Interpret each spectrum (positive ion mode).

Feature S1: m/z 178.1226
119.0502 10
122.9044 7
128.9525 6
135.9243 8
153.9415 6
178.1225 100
Ion formula C11H16NO+; adduct and structure open. Eluted at 9.4 min.

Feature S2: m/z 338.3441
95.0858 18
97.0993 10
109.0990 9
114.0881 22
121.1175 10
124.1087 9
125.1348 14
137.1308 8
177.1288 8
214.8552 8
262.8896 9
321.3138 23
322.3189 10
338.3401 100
Ion formula C22H44NO+; adduct and structure open. A better scan would help confirm this. Eluted at 9.4 min.

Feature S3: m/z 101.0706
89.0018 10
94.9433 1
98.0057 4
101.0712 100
Tentative composition C4H9N2O+. A better scan would help confirm this. Eluted at 9.4 min.

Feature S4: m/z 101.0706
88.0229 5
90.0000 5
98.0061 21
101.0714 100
Ion formula C4H9N2O+; adduct and structure open. A better scan would help confirm this. Eluted at 9.6 min.

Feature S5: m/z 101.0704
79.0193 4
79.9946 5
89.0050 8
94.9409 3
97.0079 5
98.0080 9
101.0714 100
Tentative composition C4H9N2O+. A better scan would help confirm this. Eluted at 9.6 min.

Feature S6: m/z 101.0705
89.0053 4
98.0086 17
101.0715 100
Tentative composition C4H9N2O+. A better scan would help confirm this. Eluted at 9.6 min.

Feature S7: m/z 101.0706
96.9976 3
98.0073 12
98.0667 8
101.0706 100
Ion C4H9N2O+, likely [M+H]+ of C4H8N2O; structure open. Eluted at 9.7 min.

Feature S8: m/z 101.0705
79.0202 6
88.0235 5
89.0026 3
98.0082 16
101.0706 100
Ion formula C4H9N2O+; adduct and structure open. A better scan would help confirm this. Eluted at 9.7 min.

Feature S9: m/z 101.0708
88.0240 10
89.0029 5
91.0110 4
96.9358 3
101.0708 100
Ion C4H9N2O+, likely [M+H]+ of C4H8N2O; structure open. Eluted at 9.7 min.

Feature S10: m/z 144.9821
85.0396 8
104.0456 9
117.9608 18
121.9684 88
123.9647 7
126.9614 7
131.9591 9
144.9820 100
Likely inorganic or metal-containing ion. (p = 0.80). Eluted at 9.8 min.

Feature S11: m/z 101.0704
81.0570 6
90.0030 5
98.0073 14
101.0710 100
Tentative composition C4H9N2O+. Eluted at 9.8 min.

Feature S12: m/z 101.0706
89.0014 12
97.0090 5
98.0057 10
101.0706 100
Ion formula C4H9N2O+; adduct and structure open. A better scan would help confirm this. Eluted at 9.9 min.

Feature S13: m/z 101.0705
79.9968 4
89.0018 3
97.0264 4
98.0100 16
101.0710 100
Tentative composition C4H9N2O+. Eluted at 9.9 min.

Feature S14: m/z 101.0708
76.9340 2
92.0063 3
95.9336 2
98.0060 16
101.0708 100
Ion C4H9N2O+, likely [M+H]+ of C4H8N2O; structure open. Eluted at 9.9 min.

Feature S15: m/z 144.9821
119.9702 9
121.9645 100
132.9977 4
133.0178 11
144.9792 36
Tentative composition C2H7ClO3P+. A better scan would help confirm this. Much of the strong signal is not assigned to this ion. Eluted at 10.1 min.

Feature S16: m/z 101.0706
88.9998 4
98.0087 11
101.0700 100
Ion formula C4H9N2O+; adduct and structure open. A better scan would help confirm this. Eluted at 10.2 min.

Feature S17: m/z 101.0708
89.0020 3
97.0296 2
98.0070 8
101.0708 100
Tentative composition C4H9N2O+. A better scan would help confirm this. Eluted at 10.2 min.

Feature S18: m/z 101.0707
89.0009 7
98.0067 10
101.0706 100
Tentative composition C4H9N2O+. A better scan would help confirm this. Eluted at 10.2 min.

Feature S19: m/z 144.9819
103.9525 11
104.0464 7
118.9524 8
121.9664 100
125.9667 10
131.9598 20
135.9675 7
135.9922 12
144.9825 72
Likely inorganic or metal-containing ion. (p = 0.80). Eluted at 10.6 min.

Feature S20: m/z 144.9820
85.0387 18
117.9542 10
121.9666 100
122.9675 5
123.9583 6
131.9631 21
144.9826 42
Likely inorganic or metal-containing ion. (p = 0.80). Eluted at 10.7 min.

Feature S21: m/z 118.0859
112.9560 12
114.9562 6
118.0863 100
Tentative composition C5H12NO2+. A better scan would help confirm this. Eluted at 10.7 min.

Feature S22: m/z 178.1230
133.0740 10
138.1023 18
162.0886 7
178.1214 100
Tentative composition C11H16NO+. (p = 0.71). Eluted at 11.0 min.

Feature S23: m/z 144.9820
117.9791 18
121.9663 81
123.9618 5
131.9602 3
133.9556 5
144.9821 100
Likely inorganic or metal-containing ion. (p = 0.80). Eluted at 11.1 min.

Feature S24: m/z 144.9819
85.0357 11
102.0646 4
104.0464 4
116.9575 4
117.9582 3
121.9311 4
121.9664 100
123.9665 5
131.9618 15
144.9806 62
Likely inorganic or metal-containing ion. (p = 0.80). Eluted at 11.2 min.

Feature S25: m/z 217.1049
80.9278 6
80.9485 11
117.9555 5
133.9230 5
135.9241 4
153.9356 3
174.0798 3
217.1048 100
Likely inorganic or metal-containing ion. A better scan would help confirm this. (p = 0.77). Eluted at 11.4 min.

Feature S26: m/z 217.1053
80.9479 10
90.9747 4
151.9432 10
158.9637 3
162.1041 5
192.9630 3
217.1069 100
Likely inorganic or metal-containing ion. A better scan would help confirm this. (p = 0.73). Eluted at 11.5 min.

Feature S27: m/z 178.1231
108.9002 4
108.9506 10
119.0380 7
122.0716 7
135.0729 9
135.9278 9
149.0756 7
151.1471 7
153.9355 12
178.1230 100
Tentative composition C11H16NO+. A better scan would help confirm this. Eluted at 11.6 min.

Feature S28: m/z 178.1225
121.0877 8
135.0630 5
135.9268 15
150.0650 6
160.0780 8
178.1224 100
Ion C11H16NO+, likely [M+H]+ of C11H15NO; structure open. Eluted at 11.6 min.

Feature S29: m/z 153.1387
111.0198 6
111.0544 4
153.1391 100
Tentative composition C9H17N2+. A better scan would help confirm this. Eluted at 11.7 min.

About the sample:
Mass spectrometer: maXis
Sample: run type: pooled QC
Data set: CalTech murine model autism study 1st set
